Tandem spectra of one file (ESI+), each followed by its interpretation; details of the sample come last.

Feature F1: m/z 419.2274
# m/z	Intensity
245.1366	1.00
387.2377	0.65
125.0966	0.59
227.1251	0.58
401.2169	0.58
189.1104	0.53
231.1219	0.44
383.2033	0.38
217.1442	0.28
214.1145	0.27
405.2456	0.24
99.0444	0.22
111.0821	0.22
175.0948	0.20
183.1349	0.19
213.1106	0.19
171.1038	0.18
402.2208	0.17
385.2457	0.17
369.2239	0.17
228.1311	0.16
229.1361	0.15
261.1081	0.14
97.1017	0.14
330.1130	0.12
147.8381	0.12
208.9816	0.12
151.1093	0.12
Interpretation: Ion formula probably C20H35O9+. Retention 4.3 min.

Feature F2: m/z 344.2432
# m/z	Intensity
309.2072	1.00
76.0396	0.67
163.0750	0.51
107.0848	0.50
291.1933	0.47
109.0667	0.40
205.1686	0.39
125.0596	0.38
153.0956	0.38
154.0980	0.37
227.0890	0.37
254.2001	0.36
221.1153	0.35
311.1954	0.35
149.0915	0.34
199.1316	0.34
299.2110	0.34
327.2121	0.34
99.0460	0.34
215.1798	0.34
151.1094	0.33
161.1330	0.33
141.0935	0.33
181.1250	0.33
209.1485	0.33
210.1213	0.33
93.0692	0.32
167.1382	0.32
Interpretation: Peaks explained: 309.2072 C18H29O4+, 291.1933 C18H27O3+, 163.0750 C10H11O2+, 125.0596 C7H9O2+, 107.0848 C8H11+, 76.0396 C2H6NO2+. Ion formula probably C18H34NO5+. Some main peaks are unassigned, so the spectrum may be mixed. Retention 4.3 min.

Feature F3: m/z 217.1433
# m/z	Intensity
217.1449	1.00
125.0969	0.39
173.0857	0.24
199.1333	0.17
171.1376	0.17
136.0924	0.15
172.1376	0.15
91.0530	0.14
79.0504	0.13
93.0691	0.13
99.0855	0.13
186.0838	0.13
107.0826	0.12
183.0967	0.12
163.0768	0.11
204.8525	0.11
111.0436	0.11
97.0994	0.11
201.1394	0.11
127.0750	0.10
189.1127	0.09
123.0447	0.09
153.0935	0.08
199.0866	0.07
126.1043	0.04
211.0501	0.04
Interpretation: Main product ions: 199.1333 C11H19O3+, 171.1376 C10H19O2+, 125.0969 C8H13O+, 91.0530 C7H7+. C11H21O4+; most likely C11H20O4 as [M+H]+. No structure assigned. Retention 4.4 min.

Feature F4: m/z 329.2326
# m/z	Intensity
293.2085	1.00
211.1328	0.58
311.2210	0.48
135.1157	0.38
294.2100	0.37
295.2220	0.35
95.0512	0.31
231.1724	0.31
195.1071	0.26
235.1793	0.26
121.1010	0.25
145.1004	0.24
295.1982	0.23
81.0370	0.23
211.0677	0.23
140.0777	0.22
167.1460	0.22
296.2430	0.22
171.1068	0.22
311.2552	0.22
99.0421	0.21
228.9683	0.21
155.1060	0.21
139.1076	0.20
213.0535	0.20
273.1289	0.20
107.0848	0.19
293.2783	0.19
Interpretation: Fragment formulas: 311.2210 C18H31O4+, 293.2085 C18H29O3+, 211.1328 C12H19O3+. Ion formula probably C18H33O5+. Some main peaks are unassigned, so the spectrum may be mixed. Retention 4.5 min.

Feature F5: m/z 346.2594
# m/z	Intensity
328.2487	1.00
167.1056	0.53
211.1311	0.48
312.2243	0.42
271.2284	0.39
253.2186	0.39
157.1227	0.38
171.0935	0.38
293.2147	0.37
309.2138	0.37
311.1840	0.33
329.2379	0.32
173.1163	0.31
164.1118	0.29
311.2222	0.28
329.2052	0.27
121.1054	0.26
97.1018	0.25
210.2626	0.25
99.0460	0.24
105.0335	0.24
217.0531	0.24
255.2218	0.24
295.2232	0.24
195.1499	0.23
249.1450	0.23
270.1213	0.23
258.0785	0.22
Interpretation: Peaks explained: 328.2487 C18H34NO4+, 271.2284 C16H31O3+, 167.1056 C10H15O2+, 157.1227 C9H17O2+. Ion formula probably C18H36NO5+. Some main peaks are unassigned, so the spectrum may be mixed. Retention 4.6 min.

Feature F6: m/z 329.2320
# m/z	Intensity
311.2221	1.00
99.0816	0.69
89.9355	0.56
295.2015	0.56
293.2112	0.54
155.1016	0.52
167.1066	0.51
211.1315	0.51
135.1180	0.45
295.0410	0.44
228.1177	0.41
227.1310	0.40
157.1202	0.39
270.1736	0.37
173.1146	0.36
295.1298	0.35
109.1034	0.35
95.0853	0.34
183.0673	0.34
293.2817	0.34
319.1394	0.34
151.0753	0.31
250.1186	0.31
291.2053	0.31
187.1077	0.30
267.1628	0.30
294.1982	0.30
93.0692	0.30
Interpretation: Ion formula probably C18H33O5+. Some main peaks are unassigned, so the spectrum may be mixed. Retention 4.6 min.

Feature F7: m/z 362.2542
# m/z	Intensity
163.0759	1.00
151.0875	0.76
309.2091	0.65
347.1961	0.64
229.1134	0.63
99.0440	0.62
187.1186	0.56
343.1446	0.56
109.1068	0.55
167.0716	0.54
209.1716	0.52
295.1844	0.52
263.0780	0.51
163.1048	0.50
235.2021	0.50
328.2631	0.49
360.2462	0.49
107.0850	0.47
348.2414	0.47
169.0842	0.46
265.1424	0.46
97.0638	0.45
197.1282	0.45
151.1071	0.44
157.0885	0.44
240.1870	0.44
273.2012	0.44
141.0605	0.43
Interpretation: Ion formula probably C18H36NO6+. This spectrum alone may not be enough to confirm it. Some main peaks are unassigned, so the spectrum may be mixed. Retention 4.6 min.

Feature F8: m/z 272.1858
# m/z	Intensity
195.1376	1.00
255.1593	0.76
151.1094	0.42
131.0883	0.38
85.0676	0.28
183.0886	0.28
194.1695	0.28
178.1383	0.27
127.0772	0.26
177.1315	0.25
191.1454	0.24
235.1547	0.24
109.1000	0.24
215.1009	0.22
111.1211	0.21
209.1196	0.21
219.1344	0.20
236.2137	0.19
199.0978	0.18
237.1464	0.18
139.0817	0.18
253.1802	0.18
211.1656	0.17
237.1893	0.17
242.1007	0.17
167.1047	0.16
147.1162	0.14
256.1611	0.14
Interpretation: Ion formula probably C14H26NO4+. Some main peaks are unassigned, so the spectrum may be mixed. Retention 4.6 min.

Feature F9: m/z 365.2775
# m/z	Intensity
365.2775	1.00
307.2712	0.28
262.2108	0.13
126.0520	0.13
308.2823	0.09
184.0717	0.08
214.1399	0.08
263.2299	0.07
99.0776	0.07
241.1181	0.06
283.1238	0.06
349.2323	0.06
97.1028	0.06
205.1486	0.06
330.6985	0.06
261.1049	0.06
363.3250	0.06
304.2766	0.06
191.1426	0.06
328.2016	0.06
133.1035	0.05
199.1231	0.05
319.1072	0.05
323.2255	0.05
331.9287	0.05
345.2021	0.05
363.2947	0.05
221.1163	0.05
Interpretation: Ion formula probably C19H38N2NaO3+. A better scan would help confirm this. Retention 4.8 min.

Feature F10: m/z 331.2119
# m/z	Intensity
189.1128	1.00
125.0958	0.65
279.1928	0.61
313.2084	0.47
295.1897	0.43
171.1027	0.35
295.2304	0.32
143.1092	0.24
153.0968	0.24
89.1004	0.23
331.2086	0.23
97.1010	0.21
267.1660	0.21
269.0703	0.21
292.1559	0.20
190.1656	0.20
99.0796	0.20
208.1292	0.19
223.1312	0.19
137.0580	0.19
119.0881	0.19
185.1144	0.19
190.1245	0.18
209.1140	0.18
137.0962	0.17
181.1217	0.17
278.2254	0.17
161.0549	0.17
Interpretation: Mass differences fit 2 H2O to 295.1897. Low-mass fragments fit 97.1010 C7H13+. Retention 4.9 min.

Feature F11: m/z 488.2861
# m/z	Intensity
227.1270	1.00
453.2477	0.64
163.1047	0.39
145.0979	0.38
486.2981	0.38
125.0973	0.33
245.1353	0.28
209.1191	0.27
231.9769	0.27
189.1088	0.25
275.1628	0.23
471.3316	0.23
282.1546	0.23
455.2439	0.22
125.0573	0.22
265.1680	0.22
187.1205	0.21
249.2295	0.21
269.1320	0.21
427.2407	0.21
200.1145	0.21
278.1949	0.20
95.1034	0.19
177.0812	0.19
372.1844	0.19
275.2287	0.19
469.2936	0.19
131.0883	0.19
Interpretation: Mass differences fit H2O + NH3 to 453.2477. Low-mass fragments fit 125.0973 C8H13O+. Retention 4.9 min.

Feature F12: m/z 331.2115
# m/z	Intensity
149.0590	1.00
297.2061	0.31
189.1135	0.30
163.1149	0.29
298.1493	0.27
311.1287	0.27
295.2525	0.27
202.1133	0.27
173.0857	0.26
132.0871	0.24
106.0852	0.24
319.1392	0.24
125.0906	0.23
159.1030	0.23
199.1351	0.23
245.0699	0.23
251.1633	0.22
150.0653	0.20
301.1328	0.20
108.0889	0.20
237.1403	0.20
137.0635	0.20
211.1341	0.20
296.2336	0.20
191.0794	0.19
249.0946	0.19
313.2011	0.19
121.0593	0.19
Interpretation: Mass differences fit H2O to 313.2011. Low-mass fragments fit 106.0852 C4H12NO2+. Retention 4.9 min.

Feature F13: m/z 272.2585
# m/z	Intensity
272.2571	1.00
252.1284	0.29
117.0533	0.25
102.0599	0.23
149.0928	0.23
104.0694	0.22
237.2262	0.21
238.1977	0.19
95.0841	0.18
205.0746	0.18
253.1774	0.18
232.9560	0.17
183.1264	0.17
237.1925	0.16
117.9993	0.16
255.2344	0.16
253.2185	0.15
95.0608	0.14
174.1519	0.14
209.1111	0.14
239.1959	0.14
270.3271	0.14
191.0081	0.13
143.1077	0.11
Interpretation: Ion formula probably C16H34NO2+. Some main peaks are unassigned, so the spectrum may be mixed. Retention 5.0 min.

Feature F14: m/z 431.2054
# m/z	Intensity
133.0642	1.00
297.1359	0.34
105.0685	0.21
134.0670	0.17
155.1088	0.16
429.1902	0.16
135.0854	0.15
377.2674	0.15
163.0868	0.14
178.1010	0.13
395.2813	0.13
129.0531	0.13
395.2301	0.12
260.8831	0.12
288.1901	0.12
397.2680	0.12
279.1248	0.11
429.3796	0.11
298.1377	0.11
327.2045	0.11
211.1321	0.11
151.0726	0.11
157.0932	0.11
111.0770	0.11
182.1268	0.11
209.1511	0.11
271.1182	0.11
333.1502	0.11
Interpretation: Ion formula probably C24H31O7+. Retention 5.1 min.

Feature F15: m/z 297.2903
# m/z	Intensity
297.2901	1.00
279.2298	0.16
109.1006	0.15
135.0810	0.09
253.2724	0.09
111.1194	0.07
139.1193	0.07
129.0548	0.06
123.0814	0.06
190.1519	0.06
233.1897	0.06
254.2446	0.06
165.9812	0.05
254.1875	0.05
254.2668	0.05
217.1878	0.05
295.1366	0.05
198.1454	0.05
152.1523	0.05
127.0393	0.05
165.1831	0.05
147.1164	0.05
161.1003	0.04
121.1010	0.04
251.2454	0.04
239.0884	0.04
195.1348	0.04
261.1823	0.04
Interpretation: Unassigned. Retention 5.4 min.

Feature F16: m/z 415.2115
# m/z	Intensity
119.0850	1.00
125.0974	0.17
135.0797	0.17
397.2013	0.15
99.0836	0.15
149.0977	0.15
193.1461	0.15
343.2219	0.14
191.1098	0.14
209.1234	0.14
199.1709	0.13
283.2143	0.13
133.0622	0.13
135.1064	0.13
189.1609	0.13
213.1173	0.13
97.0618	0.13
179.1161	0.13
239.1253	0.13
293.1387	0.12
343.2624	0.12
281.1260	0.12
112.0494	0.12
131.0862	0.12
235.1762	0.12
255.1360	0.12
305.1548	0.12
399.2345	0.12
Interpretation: Ion formula probably C24H31O6+. A better scan would help confirm this. Some main peaks are unassigned, so the spectrum may be mixed. Retention 5.4 min.

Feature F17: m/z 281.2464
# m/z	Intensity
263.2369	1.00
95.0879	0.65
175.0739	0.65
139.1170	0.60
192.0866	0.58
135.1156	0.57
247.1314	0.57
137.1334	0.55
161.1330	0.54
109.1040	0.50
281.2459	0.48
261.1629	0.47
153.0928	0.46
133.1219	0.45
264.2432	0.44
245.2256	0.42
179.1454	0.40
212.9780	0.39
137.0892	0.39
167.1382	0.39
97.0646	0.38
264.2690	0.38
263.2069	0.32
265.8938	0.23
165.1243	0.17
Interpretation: Ion formula probably C18H33O2+. Some main peaks are unassigned, so the spectrum may be mixed. Retention 5.6 min.

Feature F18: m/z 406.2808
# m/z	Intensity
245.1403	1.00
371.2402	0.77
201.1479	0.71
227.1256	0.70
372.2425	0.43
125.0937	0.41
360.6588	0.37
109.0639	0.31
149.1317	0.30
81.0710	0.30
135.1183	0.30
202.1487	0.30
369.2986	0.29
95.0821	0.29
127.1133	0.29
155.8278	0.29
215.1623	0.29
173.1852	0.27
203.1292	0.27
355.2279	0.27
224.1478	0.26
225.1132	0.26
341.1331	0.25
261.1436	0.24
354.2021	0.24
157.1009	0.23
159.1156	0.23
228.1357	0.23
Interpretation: Ion formula C20H40NO7+; adduct and structure open. A better scan would help confirm this. Retention 5.7 min.

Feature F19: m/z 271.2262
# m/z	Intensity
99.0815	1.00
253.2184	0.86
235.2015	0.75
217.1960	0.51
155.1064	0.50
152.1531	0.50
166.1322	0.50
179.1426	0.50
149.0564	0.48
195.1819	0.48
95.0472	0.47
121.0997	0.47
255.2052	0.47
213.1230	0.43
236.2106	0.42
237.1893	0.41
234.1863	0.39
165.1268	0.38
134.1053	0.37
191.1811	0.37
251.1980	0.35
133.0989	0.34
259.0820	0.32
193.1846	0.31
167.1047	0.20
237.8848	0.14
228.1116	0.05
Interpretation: Ion formula probably C16H31O3+. Some main peaks are unassigned, so the spectrum may be mixed. Retention 5.7 min.

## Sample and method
Source: Homo sapiens
MS platform: maXis
Material: skin swab, Face
Method: C18 positive ESI, maXis Q-TOF
Time: week 9
Clinical group: healthy
Treatment: personal products resumed
Dataset: BP-Microbiome Skin samples 12 volunteers
